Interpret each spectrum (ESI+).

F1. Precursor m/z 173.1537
81.070 / 39 <C6H9+ loss of C4H12O2>, 85.065 / 8 <C5H9O+ loss of C5H12O>, 95.085 / 100 <C7H11+ loss of C3H10O2>, 97.065 / 13, 99.080 / 70 <C6H11O+ loss of C4H10O>, 101.096 / 7 <C6H13O+ loss of C4H8O>, 109.101 / 7 <C8H13+ loss of C2H8O2>, 113.060 / 7, 113.096 / 55 <C7H13O+ loss of C3H8O>, 115.112 / 8 <C7H15O+ loss of C3H6O>, 117.070 / 8, 117.091 / 63 <C6H13O2+ loss of C4H8>, 122.019 / 28, 123.080 / 13, 131.085 / 19, 132.003 / 9, 141.091 / 42, 145.065 / 6, 145.101 / 22, 150.014 / 47, 155.143 / 7 <C10H19O+ loss of H2O>, 173.154 / 16 <C10H21O2+ (precursor)>
What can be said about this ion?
C10H21O2+; most likely C10H20O2 as [M+H]+. No structure assigned. A better scan would help confirm this. Confidence 0.90. RT = 404 s

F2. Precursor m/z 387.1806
95.049 / 22 <C6H7O+>, 95.086 / 19 <C7H11+>, 105.070 / 19 <C8H9+>, 119.086 / 24 <C9H11+>, 135.080 / 18 <C9H11O+>, 145.101 / 24 <C11H13+>, 157.101 / 21 <C12H13+>, 159.117 / 22 <C12H15+>, 173.096 / 20 <C12H13O+>, 201.091 / 20 <C13H13O2+>, 223.112 / 19 <C16H15O+>, 255.114 / 78, 283.108 / 41, 283.169 / 21 <C19H23O2+>, 287.139 / 100, 311.163 / 20, 315.130 / 22, 329.145 / 29, 340.146 / 20, 357.141 / 20, 361.176 / 47, 371.187 / 31
Identity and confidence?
Best ion formula, uncertain: C22H27O6+. The call may need more than this one scan. Confidence 0.60. RT = 465 s.
Candidates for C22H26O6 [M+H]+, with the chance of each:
- Cc1ccc(C2OC3COC(c4ccc(C)cc4)OC3C(C(O)CO)O2)cc1 0.24
- Cc1cccc(C2OC3COC(c4cccc(C)c4)OC3C(C(O)CO)O2)c1 0.03
- Cc1ccccc1C1OC2COC(c3ccccc3C)OC2C(C(O)CO)O1 0.03
- something else 0.70

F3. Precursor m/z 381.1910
107.086 / 23 <C8H11+>, 109.065 / 22 <C7H9O+>, 119.085 / 24 <C9H11+>, 145.101 / 26 <C11H13+>, 173.096 / 23 <C12H13O+>, 189.127 / 32 <C13H17O+>, 201.092 / 23 <C13H13O2+>, 215.106 / 27 <C14H15O2+>, 218.154 / 54, 219.157 / 100, 225.128 / 21, 229.122 / 26 <C15H17O2+>, 243.101 / 24, 243.137 / 30 <C16H19O2+>, 257.154 / 26 <C17H21O2+>, 271.132 / 26 <C17H19O3+>, 285.148 / 33 <C18H21O3+ loss of C2H8O4>, 289.144 / 28 <C17H21O4+ loss of C3H8O3>, 303.159 / 33 <C18H23O4+ loss of C2H6O3>, 331.154 / 30 <C19H23O5+ loss of CH6O2>, 349.163 / 24, 363.180 / 26 <C20H27O6+ loss of H2O>
Annotation?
C20H29O7+; most likely C20H28O7 as [M+H]+. No structure assigned. Confidence 0.93. RT = 476 s

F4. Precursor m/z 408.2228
83.049 / 100 <C5H7O+>, 87.044 / 28 <C4H7O2+>, 93.070 / 11 <C7H9+>, 95.049 / 67 <C6H7O+>, 101.060 / 75 <C5H9O2+>, 119.070 / 38 <C5H11O3+>, 133.101 / 11 <C10H13+>, 155.070 / 27 <C8H11O3+>, 169.086 / 36 <C9H13O3+>, 187.096 / 34 <C9H15O4+>, 205.107 / 24 <C9H17O5+>, 313.143 / 17, 313.179 / 12, 331.118 / 21, 331.155 / 11, 341.138 / 14, 345.169 / 14, 359.149 / 18, 373.161 / 19, 373.204 / 17, 391.172 / 28, 391.221 / 13
Which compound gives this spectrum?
C18H34NO9+; most likely C18H30O9 as [M+NH4]+. No structure assigned. Likely class: Carboxylic acids and derivatives. A better scan would help confirm this. Confidence 0.93. RT = 497 s

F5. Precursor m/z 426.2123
87.044 / 100 <C4H7O2+>, 89.060 / 10 <C4H9O2+>, 111.117 / 9 <C8H15+>, 131.070 / 6 <C6H11O3+>, 133.086 / 5 <C6H13O3+>, 175.096 / 37 <C8H15O4+>, 263.149 / 14 <C12H23O6+>, 331.154 / 4 <C19H23O5+ loss of C2H9NO3>, 388.204 / 5, 390.202 / 5
Identity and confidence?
C21H32NO8+; most likely C21H28O8 as [M+NH4]+. No structure assigned. Confidence 0.82. RT = 498 s

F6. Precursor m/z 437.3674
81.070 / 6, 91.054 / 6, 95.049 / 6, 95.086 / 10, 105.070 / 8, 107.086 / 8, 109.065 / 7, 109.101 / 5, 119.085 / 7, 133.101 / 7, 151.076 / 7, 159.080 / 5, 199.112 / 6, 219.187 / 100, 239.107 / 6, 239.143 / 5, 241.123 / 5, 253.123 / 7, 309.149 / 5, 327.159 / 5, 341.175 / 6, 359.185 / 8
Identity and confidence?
The ion at 219.187 would be the monomer if this is a proton-bound dimer. Small ions: 133.101 C10H13+, 119.085 C9H11+, 109.101 C8H13+, 109.065 C7H9O+, 107.086 C8H11+, 105.070 C8H9+, 95.086 C7H11+, 95.049 C6H7O+, 91.054 C7H7+, 81.070 C6H9+. RT = 515 s

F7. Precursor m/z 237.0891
83.049 / 18 <C5H7O+>, 97.065 / 10 <C6H9O+>, 101.060 / 18 <C5H9O2+>, 107.086 / 4 <C8H11+>, 111.044 / 100 <C6H7O2+>, 115.075 / 61 <C6H11O2+>, 129.055 / 53 <C6H9O3+>, 143.070 / 33 <C7H11O3+ loss of C3H7ClO>, 147.065 / 5 <C6H11O4+ loss of C4H7Cl>, 149.042 / 10, 159.117 / 6, 161.081 / 28 <C7H13O4+ loss of C3H5Cl>, 163.058 / 12, 163.112 / 4, 177.074 / 30, 177.090 / 4, 177.127 / 7, 186.141 / 5, 190.081 / 6, 191.089 / 18, 205.122 / 7, 223.074 / 5 <C9H16ClO4+ loss of CH2>
What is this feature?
Best ion formula, uncertain: C10H18ClO4+. Confidence 0.64. RT = 524 s

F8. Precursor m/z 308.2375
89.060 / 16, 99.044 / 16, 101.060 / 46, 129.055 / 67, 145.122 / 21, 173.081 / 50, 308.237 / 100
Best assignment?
Small ions: 145.122 C8H17O2+, 101.060 C5H9O2+, 99.044 C5H7O2+, 89.060 C4H9O2+. RT = 527 s

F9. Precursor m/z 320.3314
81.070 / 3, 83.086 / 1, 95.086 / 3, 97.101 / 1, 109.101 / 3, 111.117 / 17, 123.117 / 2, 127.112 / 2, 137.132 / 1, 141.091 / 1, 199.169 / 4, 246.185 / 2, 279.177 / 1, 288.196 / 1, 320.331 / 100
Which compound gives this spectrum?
Tentative formulas, best first: C22H42N+, score 0.68. If C22H42N+: assigned ions: 137.132 C10H17+, 123.117 C9H15+, 111.117 C8H15+, 109.101 C8H13+, 97.101 C7H13+, 95.086 C7H11+, 83.086 C6H11+, 81.070 C6H9+. RT = 601 s

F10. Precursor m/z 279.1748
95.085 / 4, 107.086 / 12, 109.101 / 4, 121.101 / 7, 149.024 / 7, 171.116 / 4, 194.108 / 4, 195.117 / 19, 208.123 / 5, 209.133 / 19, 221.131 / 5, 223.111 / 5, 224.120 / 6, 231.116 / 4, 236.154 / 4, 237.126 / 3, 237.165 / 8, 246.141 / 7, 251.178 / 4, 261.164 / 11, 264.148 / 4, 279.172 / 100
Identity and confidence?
Tentative formulas, best first: C20H23O+, score 0.92. If C20H23O+: main product ions: 261.164 C20H21+, 231.116 C18H15+, 209.133 C16H17+, 195.117 C15H15+, 171.116 C13H15+, 121.101 C9H13+, 109.101 C8H13+, 107.086 C8H11+, 95.085 C7H11+. Precursor loses H2O to 261.164, C2H2O to 237.165. RT = 660 s

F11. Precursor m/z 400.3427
85.101 / 8 <C6H13+>, 93.070 / 8 <C7H9+>, 99.044 / 18 <C5H7O2+>, 107.086 / 7 <C8H11+>, 109.101 / 8 <C8H13+>, 111.117 / 22 <C8H15+>, 115.112 / 22 <C7H15O+>, 121.101 / 10 <C9H13+>, 125.060 / 12 <C7H9O2+>, 129.128 / 11 <C8H17O+>, 131.086 / 10 <C10H11+>, 139.075 / 100 <C8H11O2+>, 149.096 / 8 <C10H13O+>, 167.107 / 25 <C10H15O2+>, 173.154 / 14 <C10H21O2+>, 195.138 / 8 <C12H19O2+>, 211.169 / 8 <C13H23O2+>, 251.201 / 100, 265.216 / 13, 269.211 / 45 <C16H29O3+>, 327.255 / 8, 383.316 / 72 <C23H43O4+ loss of NH3>
Best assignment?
C23H46NO4+; most likely C23H42O4 as [M+NH4]+. No structure assigned. Confidence 0.93. RT = 669 s

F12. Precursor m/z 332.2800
83.050 / 8 <C5H7O+>, 91.054 / 77 <C7H7+>, 95.086 / 11 <C7H11+>, 97.101 / 19 <C7H13+>, 101.060 / 27 <C5H9O2+>, 107.085 / 8 <C8H11+>, 111.044 / 45 <C6H7O2+>, 123.970 / 8, 125.096 / 37 <C8H13O+>, 129.055 / 66 <C6H9O3+>, 133.101 / 10 <C10H13+>, 135.065 / 9 <C5H11O4+>, 135.117 / 14 <C10H15+>, 147.065 / 38 <C6H11O4+>, 185.117 / 63, 189.112 / 11 <C9H17O4+>, 200.202 / 9, 203.128 / 100 <C10H19O4+>, 205.195 / 10 <C15H25+>, 240.269 / 55 <C16H34N+ loss of C2H4O4>, 255.234 / 8, 301.237 / 36 <C17H33O4+ loss of CH5N>
What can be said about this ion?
Best ion formula, uncertain: C18H38NO4+. Likely class: Fatty Acyls. Confidence 0.85. RT = 672 s

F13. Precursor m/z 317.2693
85.101 / 15 <C6H13+>, 87.044 / 9 <C4H7O2+>, 103.039 / 22 <C4H7O3+>, 111.117 / 86 <C8H15+>, 115.076 / 9 <C6H11O2+>, 115.112 / 16 <C7H15O+>, 117.055 / 16 <C5H9O3+>, 127.112 / 20 <C8H15O+>, 135.065 / 6 <C5H11O4+>, 173.154 / 5 <C10H21O2+>, 185.154 / 100 <C11H21O2+>, 199.169 / 5 <C12H23O2+>
What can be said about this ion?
C18H37O4+; most likely C18H36O4 as [M+H]+. No structure assigned. Confidence 0.86. RT = 677 s

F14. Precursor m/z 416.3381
81.070 / 6 <C6H9+>, 85.065 / 7 <C5H9O+>, 95.086 / 9 <C7H11+>, 107.086 / 4 <C8H11+>, 109.101 / 10 <C8H13+>, 111.117 / 13 <C8H15+>, 121.101 / 6 <C9H13+>, 123.117 / 7 <C9H15+>, 135.117 / 8 <C10H15+>, 137.133 / 4 <C10H17+>, 147.117 / 4 <C11H15+>, 153.091 / 4 <C9H13O2+>, 181.122 / 100 <C11H17O2+>, 183.138 / 10 <C11H19O2+>, 209.154 / 11 <C13H21O2+>, 221.154 / 4 <C14H21O2+>, 237.185 / 82, 243.196 / 6 <C14H27O3+>, 253.181 / 10, 267.224 / 4, 367.285 / 7 <C22H39O4+ loss of CH7NO>, 416.337 / 39 <C23H46NO5+ (precursor)>
Best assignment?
Best ion formula, uncertain: C23H46NO5+. A better scan would help confirm this. Confidence 0.65. RT = 678 s

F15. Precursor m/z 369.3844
324.326 / 100 <C21H42NO+ loss of C2H7N>, 369.384 / 65 <C23H49N2O+ (precursor)>
Which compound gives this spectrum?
Likely Stearamidopropyl dimethylamine, CCCCCCCCCCCCCCCCCC(=O)NCCCN(C)C or a close isomer (C23H48N2O, [M+H]+). Likely class: Fatty Acyls. Confidence 0.81. RT = 684 s.
Candidates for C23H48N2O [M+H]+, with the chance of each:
- Stearamidopropyl dimethylamine, CCCCCCCCCCCCCCCCCC(=O)NCCCN(C)C 0.81
- something else 0.19

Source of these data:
Source given for the study: environmental samples
Mass spectrometer: Q Exactive
Preparation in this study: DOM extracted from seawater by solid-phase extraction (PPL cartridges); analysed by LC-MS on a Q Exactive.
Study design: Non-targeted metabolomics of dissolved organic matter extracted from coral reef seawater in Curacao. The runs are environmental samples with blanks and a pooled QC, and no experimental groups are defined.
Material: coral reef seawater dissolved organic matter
Method: Q Exactive LC-MS
Setting: coral reef
Extract: solid-phase extraction (PPL)
Title: DOM - Curacao Coral Reef
Tags: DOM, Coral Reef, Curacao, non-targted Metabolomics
